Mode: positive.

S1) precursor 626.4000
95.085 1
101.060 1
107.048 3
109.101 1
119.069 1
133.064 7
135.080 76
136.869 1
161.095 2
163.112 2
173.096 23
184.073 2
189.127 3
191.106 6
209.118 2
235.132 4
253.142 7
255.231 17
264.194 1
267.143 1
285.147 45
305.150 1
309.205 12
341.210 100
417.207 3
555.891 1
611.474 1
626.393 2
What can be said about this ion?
Low-mass fragments fit 135.080 C9H11O+. Eluted at 1227 s.

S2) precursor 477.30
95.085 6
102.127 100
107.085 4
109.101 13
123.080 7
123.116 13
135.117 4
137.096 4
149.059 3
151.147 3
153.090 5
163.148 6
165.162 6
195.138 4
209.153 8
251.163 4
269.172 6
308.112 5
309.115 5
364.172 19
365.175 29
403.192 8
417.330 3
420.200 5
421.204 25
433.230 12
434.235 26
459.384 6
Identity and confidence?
Low-mass fragments fit 165.162 C12H21+, 163.148 C12H19+, 123.116 C9H15+, 109.101 C8H13+, 102.127 C6H16N+, 95.085 C7H11+. Eluted at 1185 s.

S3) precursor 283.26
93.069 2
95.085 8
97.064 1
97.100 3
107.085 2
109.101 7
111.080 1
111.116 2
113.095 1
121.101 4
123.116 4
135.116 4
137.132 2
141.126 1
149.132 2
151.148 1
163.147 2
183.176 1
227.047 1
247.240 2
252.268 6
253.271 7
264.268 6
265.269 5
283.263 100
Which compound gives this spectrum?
No confident match or formula. Eluted at 1211 s.

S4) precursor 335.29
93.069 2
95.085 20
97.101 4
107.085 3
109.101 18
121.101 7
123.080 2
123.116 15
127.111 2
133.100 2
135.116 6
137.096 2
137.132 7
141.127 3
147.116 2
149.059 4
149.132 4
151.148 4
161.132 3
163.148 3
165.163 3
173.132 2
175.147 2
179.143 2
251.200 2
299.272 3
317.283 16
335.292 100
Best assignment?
Low-mass fragments fit 141.127 C9H17O+, 135.116 C10H15+, 133.100 C10H13+, 127.111 C8H15O+, 123.116 C9H15+, 123.080 C8H11O+, 121.101 C9H13+, 109.101 C8H13+, 107.085 C8H11+, 97.101 C7H13+, 95.085 C7H11+, 93.069 C7H9+. Eluted at 1286 s.

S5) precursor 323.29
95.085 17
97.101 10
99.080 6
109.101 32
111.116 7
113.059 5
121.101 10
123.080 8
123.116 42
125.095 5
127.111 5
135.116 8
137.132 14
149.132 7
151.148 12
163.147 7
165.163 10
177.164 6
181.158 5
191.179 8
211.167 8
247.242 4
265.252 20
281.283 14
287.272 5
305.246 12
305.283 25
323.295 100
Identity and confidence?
Low-mass fragments fit 123.116 C9H15+, 123.080 C8H11O+, 121.101 C9H13+, 113.059 C6H9O2+, 111.116 C8H15+, 109.101 C8H13+, 99.080 C6H11O+, 97.101 C7H13+, 95.085 C7H11+. Eluted at 1152 s.

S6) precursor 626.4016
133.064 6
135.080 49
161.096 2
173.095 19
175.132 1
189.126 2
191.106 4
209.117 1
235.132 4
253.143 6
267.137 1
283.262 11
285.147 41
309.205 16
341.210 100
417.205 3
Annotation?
Low-mass fragments fit 135.080 C9H11O+. Eluted at 1356 s.

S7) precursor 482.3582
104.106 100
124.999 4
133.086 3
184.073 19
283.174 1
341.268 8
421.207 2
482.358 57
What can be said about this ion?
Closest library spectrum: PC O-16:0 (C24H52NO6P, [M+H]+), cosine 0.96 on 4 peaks; too weak to name it. Low-mass fragments fit 104.106 C5H14NO+. Commonly read as 104.106 (choline), though other structures fit. Eluted at 1188 s.

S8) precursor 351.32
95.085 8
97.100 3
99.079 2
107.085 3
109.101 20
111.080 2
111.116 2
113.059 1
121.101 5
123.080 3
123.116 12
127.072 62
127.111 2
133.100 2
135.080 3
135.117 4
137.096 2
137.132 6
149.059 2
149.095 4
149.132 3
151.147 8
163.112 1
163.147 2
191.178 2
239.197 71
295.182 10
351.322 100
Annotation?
Low-mass fragments fit 151.147 C11H19+, 149.095 C10H13O+, 137.132 C10H17+, 135.117 C10H15+, 123.116 C9H15+, 121.101 C9H13+, 109.101 C8H13+, 95.085 C7H11+. Eluted at 1242 s.

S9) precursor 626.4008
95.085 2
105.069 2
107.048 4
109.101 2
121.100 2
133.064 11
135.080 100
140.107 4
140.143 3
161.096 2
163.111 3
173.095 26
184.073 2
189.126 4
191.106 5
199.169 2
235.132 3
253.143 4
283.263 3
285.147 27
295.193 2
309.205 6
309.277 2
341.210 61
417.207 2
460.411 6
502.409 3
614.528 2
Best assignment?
Low-mass fragments fit 135.080 C9H11O+. Eluted at 1295 s.

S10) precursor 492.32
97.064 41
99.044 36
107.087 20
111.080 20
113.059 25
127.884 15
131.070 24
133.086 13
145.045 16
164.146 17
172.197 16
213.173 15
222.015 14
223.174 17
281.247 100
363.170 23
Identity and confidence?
Low-mass fragments fit 133.086 C6H13O3+, 131.070 C6H11O3+, 113.059 C6H9O2+, 111.080 C7H11O+, 99.044 C5H7O2+. Eluted at 1157 s.

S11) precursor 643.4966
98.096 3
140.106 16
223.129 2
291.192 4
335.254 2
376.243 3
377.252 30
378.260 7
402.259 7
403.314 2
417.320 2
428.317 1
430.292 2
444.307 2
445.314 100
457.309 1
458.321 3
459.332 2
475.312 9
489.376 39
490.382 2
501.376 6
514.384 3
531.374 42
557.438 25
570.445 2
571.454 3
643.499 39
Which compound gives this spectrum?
Low-mass fragments fit 140.106 C8H14NO+. Eluted at 1330 s.

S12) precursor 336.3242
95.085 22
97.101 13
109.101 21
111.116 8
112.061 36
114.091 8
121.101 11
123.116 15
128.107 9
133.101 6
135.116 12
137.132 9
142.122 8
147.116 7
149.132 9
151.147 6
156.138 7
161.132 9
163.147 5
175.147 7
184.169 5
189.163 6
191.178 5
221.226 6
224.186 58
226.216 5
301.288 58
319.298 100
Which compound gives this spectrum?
Low-mass fragments fit 163.147 C12H19+, 156.138 C9H18NO+, 151.147 C11H19+, 149.132 C11H17+, 142.122 C8H16NO+, 137.132 C10H17+, 135.116 C10H15+, 133.101 C10H13+, 128.107 C7H14NO+, 123.116 C9H15+, 121.101 C9H13+, 111.116 C8H15+, 109.101 C8H13+, 97.101 C7H13+, 95.085 C7H11+. Eluted at 1276 s.

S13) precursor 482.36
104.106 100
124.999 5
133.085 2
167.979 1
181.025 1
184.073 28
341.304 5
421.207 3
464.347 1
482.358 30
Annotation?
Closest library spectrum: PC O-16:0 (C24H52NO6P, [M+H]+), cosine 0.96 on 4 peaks; too weak to name it. Low-mass fragments fit 104.106 C5H14NO+. Commonly read as 104.106 (choline), though other structures fit. Eluted at 1249 s.

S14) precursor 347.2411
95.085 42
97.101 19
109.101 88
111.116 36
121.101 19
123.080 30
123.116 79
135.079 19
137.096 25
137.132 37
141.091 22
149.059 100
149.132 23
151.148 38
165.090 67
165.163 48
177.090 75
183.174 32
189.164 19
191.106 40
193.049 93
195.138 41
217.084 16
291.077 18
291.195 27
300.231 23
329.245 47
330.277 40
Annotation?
Low-mass fragments fit 165.163 C12H21+, 151.148 C11H19+, 149.132 C11H17+, 141.091 C8H13O2+, 137.132 C10H17+, 137.096 C9H13O+, 123.116 C9H15+, 123.080 C8H11O+, 121.101 C9H13+, 111.116 C8H15+, 109.101 C8H13+, 97.101 C7H13+, 95.085 C7H11+. Eluted at 1186 s.

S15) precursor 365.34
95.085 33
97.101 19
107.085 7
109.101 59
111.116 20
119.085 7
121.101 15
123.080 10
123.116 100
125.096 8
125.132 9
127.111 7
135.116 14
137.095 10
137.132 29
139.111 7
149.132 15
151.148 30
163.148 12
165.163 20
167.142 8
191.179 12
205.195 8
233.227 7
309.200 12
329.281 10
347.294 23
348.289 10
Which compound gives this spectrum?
Low-mass fragments fit 165.163 C12H21+, 163.148 C12H19+, 151.148 C11H19+, 149.132 C11H17+, 139.111 C9H15O+, 137.132 C10H17+, 135.116 C10H15+, 127.111 C8H15O+, 125.132 C9H17+, 125.096 C8H13O+, 123.116 C9H15+, 123.080 C8H11O+, 121.101 C9H13+, 119.085 C9H11+, 111.116 C8H15+, 109.101 C8H13+, 107.085 C8H11+, 97.101 C7H13+, 95.085 C7H11+. Eluted at 1285 s.

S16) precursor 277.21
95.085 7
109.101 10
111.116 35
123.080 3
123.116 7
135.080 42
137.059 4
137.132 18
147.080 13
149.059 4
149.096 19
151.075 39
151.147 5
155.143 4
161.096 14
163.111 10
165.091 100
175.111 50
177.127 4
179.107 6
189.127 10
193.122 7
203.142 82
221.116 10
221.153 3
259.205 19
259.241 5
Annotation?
Low-mass fragments fit 111.116 C8H15+. Eluted at 1310 s.

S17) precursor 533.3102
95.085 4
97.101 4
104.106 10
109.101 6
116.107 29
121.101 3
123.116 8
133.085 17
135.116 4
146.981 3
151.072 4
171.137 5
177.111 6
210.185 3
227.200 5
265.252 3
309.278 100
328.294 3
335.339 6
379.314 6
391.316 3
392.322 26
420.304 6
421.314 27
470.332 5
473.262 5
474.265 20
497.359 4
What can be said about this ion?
Low-mass fragments fit 133.085 C6H13O3+, 123.116 C9H15+, 116.107 C6H14NO+, 109.101 C8H13+, 104.106 C5H14NO+. Commonly read as 133.085 (polyethylene glycol unit), though other structures fit. Eluted at 1293 s.

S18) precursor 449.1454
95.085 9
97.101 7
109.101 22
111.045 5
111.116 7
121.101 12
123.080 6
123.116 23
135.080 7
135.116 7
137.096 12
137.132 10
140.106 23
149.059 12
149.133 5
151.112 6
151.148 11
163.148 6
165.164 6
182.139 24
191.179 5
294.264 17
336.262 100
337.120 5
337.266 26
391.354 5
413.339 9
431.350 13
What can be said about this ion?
Low-mass fragments fit 165.164 C12H21+, 163.148 C12H19+, 151.148 C11H19+, 151.112 C10H15O+, 140.106 C8H14NO+, 137.132 C10H17+, 137.096 C9H13O+, 135.116 C10H15+, 135.080 C9H11O+, 123.116 C9H15+, 123.080 C8H11O+, 121.101 C9H13+, 111.116 C8H15+, 109.101 C8H13+, 97.101 C7H13+, 95.085 C7H11+. Eluted at 1301 s.

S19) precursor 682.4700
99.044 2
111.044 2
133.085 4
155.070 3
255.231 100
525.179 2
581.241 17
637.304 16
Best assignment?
Unassigned. Eluted at 1164 s.

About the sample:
Species: Homo sapiens
Mass spectrometer: LTQ Orbitrap Velos
Extract: MPLEx chloroform phase (lipids)
Material: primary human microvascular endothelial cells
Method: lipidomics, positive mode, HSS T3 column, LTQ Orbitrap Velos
Treatment: icMERS-CoV infection
Time: 0 h
Data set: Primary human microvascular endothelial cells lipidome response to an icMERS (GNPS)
